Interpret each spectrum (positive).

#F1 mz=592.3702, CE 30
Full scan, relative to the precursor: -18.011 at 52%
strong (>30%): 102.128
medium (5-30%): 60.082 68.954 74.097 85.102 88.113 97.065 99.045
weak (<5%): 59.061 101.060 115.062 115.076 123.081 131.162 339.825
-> Tentative formulas, best first: C29H54NO11+ 0.66. Under C29H54NO11+: fragment formulas: 99.045 C5H7O2+, 85.102 C6H13+. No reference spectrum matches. tR 1.0 min.

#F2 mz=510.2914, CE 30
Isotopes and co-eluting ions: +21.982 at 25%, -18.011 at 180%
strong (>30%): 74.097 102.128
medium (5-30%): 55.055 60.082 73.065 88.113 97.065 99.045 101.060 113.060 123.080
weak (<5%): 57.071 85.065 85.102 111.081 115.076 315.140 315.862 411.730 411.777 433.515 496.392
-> Small ions: 113.060 C6H9O2+, 102.128 C6H16N+, 101.060 C5H9O2+, 99.045 C5H7O2+, 97.065 C6H9O+, 88.113 C5H14N+, 74.097 C4H12N+, 60.082 C3H10N+. Tentative formulas, best first: C23H44NO11+ 0.81. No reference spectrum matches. tR 1.0 min.

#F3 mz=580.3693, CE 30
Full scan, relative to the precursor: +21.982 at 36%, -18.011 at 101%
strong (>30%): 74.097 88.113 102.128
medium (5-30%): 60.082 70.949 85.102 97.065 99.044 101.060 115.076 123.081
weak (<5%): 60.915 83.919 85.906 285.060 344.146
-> Small ions: 123.081 C8H11O+, 115.076 C6H11O2+, 102.128 C6H16N+, 97.065 C6H9O+, 88.113 C5H14N+, 85.102 C6H13+, 74.097 C4H12N+, 60.082 C3H10N+. Tentative formulas, best first: C28H54NO11+ 0.73. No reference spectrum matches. tR 1.0 min.

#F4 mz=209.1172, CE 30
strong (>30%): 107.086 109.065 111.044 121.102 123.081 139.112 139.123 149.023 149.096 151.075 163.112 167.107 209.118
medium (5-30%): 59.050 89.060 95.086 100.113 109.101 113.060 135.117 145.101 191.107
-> Mass differences fit C2H2O to 167.107, CH2O2 to 163.112, C2H4O2 to 149.096. Ion C12H17O3+, likely [M+H]+ of C12H16O3; structure open. The spectrum may be mixed. tR 1.0 min.

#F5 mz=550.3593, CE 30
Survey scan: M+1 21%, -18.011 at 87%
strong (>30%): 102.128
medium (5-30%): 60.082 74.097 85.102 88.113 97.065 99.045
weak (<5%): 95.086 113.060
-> Tentative formulas, best first: C27H52NO10+ 0.86. Under C27H52NO10+: assigned ions: 99.045 C5H7O2+, 97.065 C6H9O+, 85.102 C6H13+. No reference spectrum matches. tR 1.0 min.

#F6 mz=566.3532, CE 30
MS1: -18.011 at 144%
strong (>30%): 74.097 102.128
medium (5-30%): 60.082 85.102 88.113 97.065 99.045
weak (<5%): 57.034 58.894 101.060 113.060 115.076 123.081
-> Small ions: 102.128 C6H16N+, 99.045 C5H7O2+, 97.065 C6H9O+, 88.113 C5H14N+, 85.102 C6H13+, 74.097 C4H12N+, 60.082 C3H10N+. Tentative formulas, best first: C27H52NO11+ 0.71. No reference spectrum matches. tR 1.0 min.

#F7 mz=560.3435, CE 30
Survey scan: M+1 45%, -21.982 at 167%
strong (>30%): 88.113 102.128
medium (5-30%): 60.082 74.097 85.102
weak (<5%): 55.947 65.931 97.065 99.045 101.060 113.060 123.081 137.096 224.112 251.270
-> Small ions: 102.128 C6H16N+, 88.113 C5H14N+, 85.102 C6H13+, 74.097 C4H12N+, 60.082 C3H10N+. Formula: undetermined. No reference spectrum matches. tR 1.0 min.

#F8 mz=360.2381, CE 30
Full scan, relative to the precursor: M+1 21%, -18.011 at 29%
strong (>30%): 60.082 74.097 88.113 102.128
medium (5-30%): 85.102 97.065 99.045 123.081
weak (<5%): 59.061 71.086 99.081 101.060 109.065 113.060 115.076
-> Ion formula probably C18H34NO6+. The call may need more than this one scan. tR 1.1 min.

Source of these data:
Organism: Homo sapiens
MS platform: Thermo Q Exactive Orbitrap
Preparation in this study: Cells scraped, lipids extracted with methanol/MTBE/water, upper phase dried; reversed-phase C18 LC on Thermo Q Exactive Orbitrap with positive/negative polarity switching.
Run details: strain: MiaPaCa-2; material: pancreatic cancer cells; extract: methanol/MTBE/water lipid extraction (upper MTBE phase); chromatography: Reversed phase; Cadenza CD-C18 HPLC column (3.0 μm) 2.0 mm i.d. x 150 mm length (Imtakt, CD025)
Dataset: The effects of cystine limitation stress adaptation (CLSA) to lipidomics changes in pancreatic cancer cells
